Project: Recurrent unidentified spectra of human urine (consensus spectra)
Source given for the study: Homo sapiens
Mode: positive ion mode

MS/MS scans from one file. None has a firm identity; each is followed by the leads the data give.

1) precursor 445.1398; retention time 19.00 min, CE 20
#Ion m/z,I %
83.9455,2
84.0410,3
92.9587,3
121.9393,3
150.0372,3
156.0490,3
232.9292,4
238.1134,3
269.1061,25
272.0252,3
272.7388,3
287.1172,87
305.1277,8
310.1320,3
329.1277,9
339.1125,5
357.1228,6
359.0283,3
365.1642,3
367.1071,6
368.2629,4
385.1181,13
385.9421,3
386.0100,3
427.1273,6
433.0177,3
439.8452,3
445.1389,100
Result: Likely metal adduct ion.

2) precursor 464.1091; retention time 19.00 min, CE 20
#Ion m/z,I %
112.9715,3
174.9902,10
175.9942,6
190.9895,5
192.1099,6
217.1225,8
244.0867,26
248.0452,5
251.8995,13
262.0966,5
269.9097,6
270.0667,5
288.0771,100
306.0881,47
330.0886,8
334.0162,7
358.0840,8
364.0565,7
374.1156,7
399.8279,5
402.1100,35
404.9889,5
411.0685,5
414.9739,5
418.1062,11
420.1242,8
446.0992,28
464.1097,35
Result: Ion formula probably C23H18N3O8+.
Annotated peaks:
175.9942: C3H2N3O6+
244.0867: C16H10N3+
288.0771: C17H10N3O2+ (C6H8O6 lost)
306.0881: C17H12N3O3+ (C6H6O5 lost)
330.0886: C19H12N3O3+ (C4H6O5 lost)
364.0565: C18H10N3O6+ (C5H8O2 lost)
402.1100: C22H16N3O5+ (CH2O3 lost)
446.0992: C23H16N3O7+ (H2O lost)
464.1097: C23H18N3O8+ (precursor)

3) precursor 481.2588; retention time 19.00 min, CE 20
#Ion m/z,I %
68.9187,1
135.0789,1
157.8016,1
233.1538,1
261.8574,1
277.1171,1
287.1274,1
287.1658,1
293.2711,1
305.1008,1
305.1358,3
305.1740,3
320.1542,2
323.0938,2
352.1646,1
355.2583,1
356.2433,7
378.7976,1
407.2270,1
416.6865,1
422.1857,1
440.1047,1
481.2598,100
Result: Composition C21H41N2O8S+; not identified further. This scan alone may not settle the call.

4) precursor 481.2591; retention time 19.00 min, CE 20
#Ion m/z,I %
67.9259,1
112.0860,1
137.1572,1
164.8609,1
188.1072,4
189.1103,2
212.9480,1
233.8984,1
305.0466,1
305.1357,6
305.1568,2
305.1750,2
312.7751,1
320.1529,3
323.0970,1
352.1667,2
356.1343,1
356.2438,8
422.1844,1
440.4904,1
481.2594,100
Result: Likely formula C21H40N2O8S ([M+H]+, ion C21H41N2O8S+). Class: Fatty Acyls. This scan alone may not settle the call.
Annotated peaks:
188.1072: C12H14NO+
305.1357: C12H21N2O7+ (C9H20OS lost)
305.1568: C18H25O2S+ (C3H16N2O6 lost)
305.1750: C18H25O4+ (C3H16N2O4S lost)
320.1529: C14H26NO5S+ (C7H15NO3 lost)
356.2438: C19H34NO5+ (C2H7NO3S lost)
422.1844: C18H32NO8S+ (C3H9N lost)
481.2594: C21H41N2O8S+ (precursor)
Structure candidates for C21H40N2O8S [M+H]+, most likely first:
C[N+](C)(C)CC(CC(=O)[O-])OC(=O)CCCCCCCCCCC(=O)NCCS(=O)(=O)O (in silico): 18%
not listed: 82%

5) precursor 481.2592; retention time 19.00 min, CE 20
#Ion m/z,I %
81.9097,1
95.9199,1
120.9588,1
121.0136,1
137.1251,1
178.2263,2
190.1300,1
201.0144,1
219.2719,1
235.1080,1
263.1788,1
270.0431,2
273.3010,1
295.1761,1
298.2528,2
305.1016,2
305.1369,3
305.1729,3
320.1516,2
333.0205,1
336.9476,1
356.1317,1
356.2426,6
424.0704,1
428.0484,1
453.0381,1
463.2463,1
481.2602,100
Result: Ion formula probably C21H41N2O8S+. This scan alone may not settle the call.

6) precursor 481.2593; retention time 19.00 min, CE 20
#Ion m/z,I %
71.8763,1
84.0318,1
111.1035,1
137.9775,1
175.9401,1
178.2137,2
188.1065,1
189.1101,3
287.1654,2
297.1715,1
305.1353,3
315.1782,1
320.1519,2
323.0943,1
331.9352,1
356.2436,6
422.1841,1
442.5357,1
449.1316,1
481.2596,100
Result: Likely formula C21H40N2O8S ([M+H]+, ion C21H41N2O8S+). This scan alone may not settle the call.
Annotated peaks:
188.1065: C12H14NO+
287.1654: C18H23O3+ (C3H18N2O5S lost)
305.1353: C12H21N2O7+ (C9H20OS lost)
315.1782: C20H27OS+ (CH14N2O7 lost)
356.2436: C19H34NO5+ (C2H7NO3S lost)
422.1841: C18H32NO8S+ (C3H9N lost)
481.2596: C21H41N2O8S+ (precursor)
Structure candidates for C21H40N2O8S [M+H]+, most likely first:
C[N+](C)(C)CC(CC(=O)[O-])OC(=O)CCCCCCCCCCC(=O)NCCS(=O)(=O)O (in silico): 16%
not listed: 84%

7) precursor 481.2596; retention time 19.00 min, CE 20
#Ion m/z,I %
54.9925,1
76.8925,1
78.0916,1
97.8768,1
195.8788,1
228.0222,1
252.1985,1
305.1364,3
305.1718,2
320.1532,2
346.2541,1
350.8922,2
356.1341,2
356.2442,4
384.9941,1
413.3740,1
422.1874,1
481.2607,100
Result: Ion formula probably C21H41N2O8S+. This scan alone may not settle the call.

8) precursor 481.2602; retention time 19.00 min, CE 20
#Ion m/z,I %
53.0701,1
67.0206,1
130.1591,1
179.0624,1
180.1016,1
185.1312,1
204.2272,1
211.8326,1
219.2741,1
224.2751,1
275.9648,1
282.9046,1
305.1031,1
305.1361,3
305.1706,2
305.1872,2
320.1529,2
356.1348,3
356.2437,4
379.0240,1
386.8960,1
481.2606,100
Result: Ion formula probably C21H41N2O8S+. This scan alone may not settle the call.

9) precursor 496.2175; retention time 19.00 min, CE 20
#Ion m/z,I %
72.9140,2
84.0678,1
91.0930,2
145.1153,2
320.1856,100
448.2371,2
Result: Mass differences fit C6H8O6 to 320.1856. Tentative formulas, best first: C24H34NO10+ (62% of fragment height).

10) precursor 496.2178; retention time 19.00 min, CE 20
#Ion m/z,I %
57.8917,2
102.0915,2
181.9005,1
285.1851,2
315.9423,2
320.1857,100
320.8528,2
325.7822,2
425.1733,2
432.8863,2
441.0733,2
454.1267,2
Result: Ion formula probably C24H34NO10+.
Annotated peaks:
320.1857: C18H26NO4+ (C6H8O6 lost)

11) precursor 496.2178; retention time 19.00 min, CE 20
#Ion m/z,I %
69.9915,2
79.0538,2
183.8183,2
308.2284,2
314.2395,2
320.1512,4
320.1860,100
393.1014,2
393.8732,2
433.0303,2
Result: Ion formula probably C24H34NO10+.
Annotated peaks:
320.1860: C18H26NO4+ (C6H8O6 lost)

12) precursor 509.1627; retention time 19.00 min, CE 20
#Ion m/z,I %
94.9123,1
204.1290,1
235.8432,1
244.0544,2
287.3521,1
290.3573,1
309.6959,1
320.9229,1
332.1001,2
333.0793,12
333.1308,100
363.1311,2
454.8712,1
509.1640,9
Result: Likely formula C22H30O12 ([M+Na]+, ion C22H30NaO12+). This scan alone may not settle the call.
Annotated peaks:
333.0793: C11H18NaO10+ (C11H12O2 lost)
333.1308: C16H22NaO6+ (C6H8O6 lost)
509.1640: C22H30NaO12+ (precursor)

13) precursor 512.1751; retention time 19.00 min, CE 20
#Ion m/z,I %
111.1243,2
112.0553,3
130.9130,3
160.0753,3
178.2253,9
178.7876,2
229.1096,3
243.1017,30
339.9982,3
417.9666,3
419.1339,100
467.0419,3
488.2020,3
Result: Ion formula probably C21H31NNaO12+. This ion alone may not settle the call.
Annotated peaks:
243.1017: C15H15O3+
419.1339: C21H23O9+ (H8NNaO3 lost)

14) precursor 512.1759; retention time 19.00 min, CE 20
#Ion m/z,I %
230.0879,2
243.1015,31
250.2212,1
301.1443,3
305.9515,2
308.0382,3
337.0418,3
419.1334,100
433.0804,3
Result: Tentative formulas, best first: C23H30NO12+ (77% of fragment height).

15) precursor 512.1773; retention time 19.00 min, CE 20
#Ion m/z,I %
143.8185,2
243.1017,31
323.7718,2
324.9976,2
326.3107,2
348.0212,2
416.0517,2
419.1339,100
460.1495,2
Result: Tentative formulas, best first: C23H30NO12+ (65% of fragment height). The first would be C23H26O12 as [M+NH4]+. Under C23H30NO12+: fragments: 419.1339 C21H23O9+, 243.1017 C15H15O3+.

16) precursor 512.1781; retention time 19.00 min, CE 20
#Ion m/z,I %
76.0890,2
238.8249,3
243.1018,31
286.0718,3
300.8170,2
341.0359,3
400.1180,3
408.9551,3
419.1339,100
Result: Tentative formulas, best first: C23H30NO12+ (64% of fragment height).

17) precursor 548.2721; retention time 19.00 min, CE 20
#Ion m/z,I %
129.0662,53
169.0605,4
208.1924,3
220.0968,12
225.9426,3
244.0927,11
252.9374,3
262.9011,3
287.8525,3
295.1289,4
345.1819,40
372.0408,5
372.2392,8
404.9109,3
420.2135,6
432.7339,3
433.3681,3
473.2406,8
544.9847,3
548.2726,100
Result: Mass differences fit C2H5NO2 to 473.2406, C6H8O6 to 372.2392. Fragments with one fitting formula: 129.0662 C5H9N2O2+. Tentative formulas, best first: C26H38N5O8+ (61% of fragment height).

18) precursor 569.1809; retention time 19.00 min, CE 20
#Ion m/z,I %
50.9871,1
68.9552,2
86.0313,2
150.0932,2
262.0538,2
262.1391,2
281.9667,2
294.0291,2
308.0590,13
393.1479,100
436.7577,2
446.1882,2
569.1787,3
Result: Ion formula probably C25H33N2O11S+.
Annotated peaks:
308.0590: C14H14NO5S+
393.1479: C19H25N2O5S+ (C6H8O6 lost)
569.1787: C25H33N2O11S+ (precursor)

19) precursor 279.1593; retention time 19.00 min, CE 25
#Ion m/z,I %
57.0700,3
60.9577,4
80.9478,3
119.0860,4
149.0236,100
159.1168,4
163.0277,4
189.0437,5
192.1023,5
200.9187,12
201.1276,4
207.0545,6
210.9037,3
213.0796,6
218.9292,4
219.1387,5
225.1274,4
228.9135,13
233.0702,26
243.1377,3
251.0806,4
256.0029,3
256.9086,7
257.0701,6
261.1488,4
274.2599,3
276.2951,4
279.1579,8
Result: Likely formula C16H22O4 ([M+H]+, ion C16H23O4+). Class: Benzene and substituted derivatives.
Annotated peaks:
149.0236: C8H5O3+ (C8H18O lost)
159.1168: C12H15+ (C4H8O4 lost)
219.1387: C14H19O2+ (C2H4O2 lost)
261.1488: C16H21O3+ (H2O lost)
279.1579: C16H23O4+ (precursor)
Structure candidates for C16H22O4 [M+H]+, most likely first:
O=C1CCC2(CC1)OOC1(O2)C2CC3CC(C2)CC1C3: 4%
Diisobutyl phthalate, CC(C)COC(=O)c1ccccc1C(=O)OCC(C)C: 4%
Dibutyl phthalate, CCCCOC(=O)c1ccccc1C(=O)OCCCC: 3%
not listed: 89%
